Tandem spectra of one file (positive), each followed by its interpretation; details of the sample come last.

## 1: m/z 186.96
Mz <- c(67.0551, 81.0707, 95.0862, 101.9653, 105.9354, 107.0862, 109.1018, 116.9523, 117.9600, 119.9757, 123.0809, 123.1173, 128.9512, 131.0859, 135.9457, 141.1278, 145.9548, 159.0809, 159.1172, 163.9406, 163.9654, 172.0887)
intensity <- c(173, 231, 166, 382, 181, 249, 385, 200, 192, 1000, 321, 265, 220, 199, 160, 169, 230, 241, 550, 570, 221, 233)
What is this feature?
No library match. No formula scored well. RT 33.7 min.

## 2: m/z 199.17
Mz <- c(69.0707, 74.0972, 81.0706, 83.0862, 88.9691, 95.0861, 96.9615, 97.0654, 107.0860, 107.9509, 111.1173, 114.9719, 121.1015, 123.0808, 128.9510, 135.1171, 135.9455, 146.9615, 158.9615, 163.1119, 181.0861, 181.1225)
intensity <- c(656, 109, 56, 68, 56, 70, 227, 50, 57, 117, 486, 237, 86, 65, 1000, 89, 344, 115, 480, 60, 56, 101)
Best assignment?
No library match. No formula scored well. By mass alone: 111.1173 C8H15+, 97.0654 C6H9O+, 95.0861 C7H11+, 83.0862 C6H11+, 81.0706 C6H9+, 69.0707 C5H9+. RT 33.7 min.

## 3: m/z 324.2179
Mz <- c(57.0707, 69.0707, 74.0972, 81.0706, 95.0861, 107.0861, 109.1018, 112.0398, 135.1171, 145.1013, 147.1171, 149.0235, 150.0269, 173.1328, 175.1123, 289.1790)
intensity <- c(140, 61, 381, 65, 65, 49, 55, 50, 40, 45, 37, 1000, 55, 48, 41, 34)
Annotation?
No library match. No formula scored well. By mass alone: 112.0398 C5H6NO2+, 109.1018 C8H13+, 95.0861 C7H11+, 81.0706 C6H9+, 74.0972 C4H12N+, 69.0707 C5H9+, 57.0707 C4H9+. RT 33.7 min.

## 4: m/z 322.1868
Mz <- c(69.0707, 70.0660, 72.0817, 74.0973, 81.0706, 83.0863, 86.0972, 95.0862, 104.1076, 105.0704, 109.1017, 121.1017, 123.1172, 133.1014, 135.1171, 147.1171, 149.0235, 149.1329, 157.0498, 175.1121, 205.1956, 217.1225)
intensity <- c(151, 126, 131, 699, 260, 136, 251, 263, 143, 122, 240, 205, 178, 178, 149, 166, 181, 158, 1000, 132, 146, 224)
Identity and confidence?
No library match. No formula scored well. By mass alone: 123.1172 C9H15+, 121.1017 C9H13+, 109.1017 C8H13+, 105.0704 C8H9+, 104.1076 C5H14NO+, 95.0862 C7H11+, 86.0972 C5H12N+, 83.0863 C6H11+, 81.0706 C6H9+, 74.0973 C4H12N+, 72.0817 C4H10N+, 70.0660 C4H8N+, 69.0707 C5H9+. Commonly read as 86.0972 (leucine or isoleucine immonium), though other structures fit. RT 33.8 min.

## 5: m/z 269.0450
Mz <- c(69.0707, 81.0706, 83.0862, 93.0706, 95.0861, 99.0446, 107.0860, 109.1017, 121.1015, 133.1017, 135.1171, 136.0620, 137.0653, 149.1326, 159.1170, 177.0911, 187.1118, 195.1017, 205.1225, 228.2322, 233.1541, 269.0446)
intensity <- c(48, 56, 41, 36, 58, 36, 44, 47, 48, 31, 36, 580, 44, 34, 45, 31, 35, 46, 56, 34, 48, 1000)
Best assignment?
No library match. No formula scored well. By mass alone: 99.0446 C5H7O2+, 69.0707 C5H9+. RT 33.8 min.

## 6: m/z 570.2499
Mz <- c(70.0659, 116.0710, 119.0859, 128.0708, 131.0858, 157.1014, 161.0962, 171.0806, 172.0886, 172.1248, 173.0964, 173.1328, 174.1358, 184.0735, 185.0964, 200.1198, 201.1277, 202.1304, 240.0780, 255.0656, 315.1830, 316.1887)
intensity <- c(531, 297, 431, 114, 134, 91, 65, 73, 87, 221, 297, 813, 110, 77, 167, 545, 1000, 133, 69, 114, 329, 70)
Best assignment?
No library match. No formula scored well. By mass alone: 157.1014 C12H13+, 131.0858 C10H11+, 119.0859 C9H11+, 116.0710 C5H10NO2+, 70.0659 C4H8N+. Commonly read as 70.0659 (proline immonium), though other structures fit. RT 33.8 min.

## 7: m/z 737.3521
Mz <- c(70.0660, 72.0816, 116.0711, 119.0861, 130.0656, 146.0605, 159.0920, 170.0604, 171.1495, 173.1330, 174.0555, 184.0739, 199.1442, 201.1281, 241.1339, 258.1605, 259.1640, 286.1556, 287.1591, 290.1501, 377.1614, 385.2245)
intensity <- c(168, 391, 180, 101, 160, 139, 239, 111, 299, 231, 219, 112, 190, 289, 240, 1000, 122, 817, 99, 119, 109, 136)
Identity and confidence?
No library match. No formula scored well. By mass alone: 159.0920 C10H11N2+, 130.0656 C9H8N+, 119.0861 C9H11+, 116.0711 C5H10NO2+, 72.0816 C4H10N+, 70.0660 C4H8N+. Commonly read as 159.0920 (tryptophan immonium), 130.0656 (indole methylene), 70.0660 (proline immonium), though other structures fit. RT 33.8 min.

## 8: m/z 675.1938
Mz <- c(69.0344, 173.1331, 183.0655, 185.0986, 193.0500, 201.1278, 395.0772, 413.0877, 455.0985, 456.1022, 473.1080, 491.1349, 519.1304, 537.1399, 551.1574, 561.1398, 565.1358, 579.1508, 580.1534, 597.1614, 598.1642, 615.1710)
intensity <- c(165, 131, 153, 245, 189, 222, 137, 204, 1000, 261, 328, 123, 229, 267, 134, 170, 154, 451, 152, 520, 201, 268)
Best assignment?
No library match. No formula scored well. By mass alone: 69.0344 C4H5O+. RT 33.8 min.

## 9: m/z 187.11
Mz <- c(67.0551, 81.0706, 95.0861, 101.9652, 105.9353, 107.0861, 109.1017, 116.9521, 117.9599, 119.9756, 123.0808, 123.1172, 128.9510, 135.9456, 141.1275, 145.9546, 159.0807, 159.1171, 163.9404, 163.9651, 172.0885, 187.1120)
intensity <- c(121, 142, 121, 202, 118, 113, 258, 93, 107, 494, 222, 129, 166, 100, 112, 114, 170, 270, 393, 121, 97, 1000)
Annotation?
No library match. No formula scored well. By mass alone: 123.1172 C9H15+, 123.0808 C8H11O+, 109.1017 C8H13+, 107.0861 C8H11+, 95.0861 C7H11+, 81.0706 C6H9+, 67.0551 C5H7+. RT 33.8 min.

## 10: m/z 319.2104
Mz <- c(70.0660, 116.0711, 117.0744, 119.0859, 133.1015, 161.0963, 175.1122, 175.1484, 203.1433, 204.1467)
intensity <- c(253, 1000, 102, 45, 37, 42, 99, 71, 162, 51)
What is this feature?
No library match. No formula scored well. By mass alone: 116.0711 C5H10NO2+, 70.0660 C4H8N+. Commonly read as 70.0660 (proline immonium), though other structures fit. RT 33.8 min.

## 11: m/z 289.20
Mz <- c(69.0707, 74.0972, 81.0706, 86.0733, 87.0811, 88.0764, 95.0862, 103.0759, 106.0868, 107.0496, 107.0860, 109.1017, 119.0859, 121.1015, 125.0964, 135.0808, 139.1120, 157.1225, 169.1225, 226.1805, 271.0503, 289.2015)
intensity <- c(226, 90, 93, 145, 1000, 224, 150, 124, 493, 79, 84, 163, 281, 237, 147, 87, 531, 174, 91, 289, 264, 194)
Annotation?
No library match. No formula scored well. By mass alone: 125.0964 C8H13O+, 121.1015 C9H13+, 119.0859 C9H11+, 109.1017 C8H13+, 107.0860 C8H11+, 103.0759 C5H11O2+, 95.0862 C7H11+, 88.0764 C4H10NO+, 87.0811 C5H11O+, 81.0706 C6H9+, 74.0972 C4H12N+, 69.0707 C5H9+. RT 33.8 min.

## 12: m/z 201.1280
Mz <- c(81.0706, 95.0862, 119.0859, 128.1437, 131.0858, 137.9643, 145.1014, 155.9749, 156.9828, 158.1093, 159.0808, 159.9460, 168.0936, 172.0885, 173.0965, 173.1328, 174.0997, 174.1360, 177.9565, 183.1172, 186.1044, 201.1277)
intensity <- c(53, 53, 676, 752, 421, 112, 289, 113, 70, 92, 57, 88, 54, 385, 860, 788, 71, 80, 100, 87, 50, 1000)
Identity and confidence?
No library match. No formula scored well. By mass alone: 145.1014 C11H13+, 131.0858 C10H11+, 128.1437 C8H18N+, 119.0859 C9H11+, 95.0862 C7H11+, 81.0706 C6H9+. RT 33.8 min.

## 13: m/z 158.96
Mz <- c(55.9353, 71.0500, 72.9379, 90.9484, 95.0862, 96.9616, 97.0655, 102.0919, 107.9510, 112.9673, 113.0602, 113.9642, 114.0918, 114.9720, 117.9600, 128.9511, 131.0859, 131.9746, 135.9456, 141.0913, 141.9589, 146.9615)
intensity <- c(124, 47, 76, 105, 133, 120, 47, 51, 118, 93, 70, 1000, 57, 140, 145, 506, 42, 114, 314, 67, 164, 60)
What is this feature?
Reads as inorganic or metal-containing ion. Estimated probability 0.80. RT 33.8 min.

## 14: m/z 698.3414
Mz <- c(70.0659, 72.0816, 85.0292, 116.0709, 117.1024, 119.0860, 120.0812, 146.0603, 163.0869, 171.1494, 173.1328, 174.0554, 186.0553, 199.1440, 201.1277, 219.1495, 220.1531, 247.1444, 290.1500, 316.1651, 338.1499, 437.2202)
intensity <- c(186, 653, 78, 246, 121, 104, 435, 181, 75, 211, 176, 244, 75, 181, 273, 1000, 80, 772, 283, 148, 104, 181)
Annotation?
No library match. No formula scored well. By mass alone: 120.0812 C8H10N+, 119.0860 C9H11+, 117.1024 C5H13N2O+, 116.0709 C5H10NO2+, 85.0292 C4H5O2+, 72.0816 C4H10N+, 70.0659 C4H8N+. Commonly read as 120.0812 (phenylalanine immonium), 70.0659 (proline immonium), though other structures fit. RT 33.9 min.

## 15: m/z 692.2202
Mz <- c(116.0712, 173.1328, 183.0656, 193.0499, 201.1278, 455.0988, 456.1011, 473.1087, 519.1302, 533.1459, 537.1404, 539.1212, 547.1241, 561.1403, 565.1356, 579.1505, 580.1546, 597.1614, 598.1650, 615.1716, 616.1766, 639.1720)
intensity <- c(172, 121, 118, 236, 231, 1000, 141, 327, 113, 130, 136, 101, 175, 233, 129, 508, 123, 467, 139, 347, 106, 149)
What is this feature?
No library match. No formula scored well. By mass alone: 116.0712 C5H10NO2+. RT 33.9 min.

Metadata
Organism or sample type: Aspergillus aculeatus
Acquired on: Q Exactive
Project: FAC-MS A terreus
Keywords: FAC-MS
MassIVE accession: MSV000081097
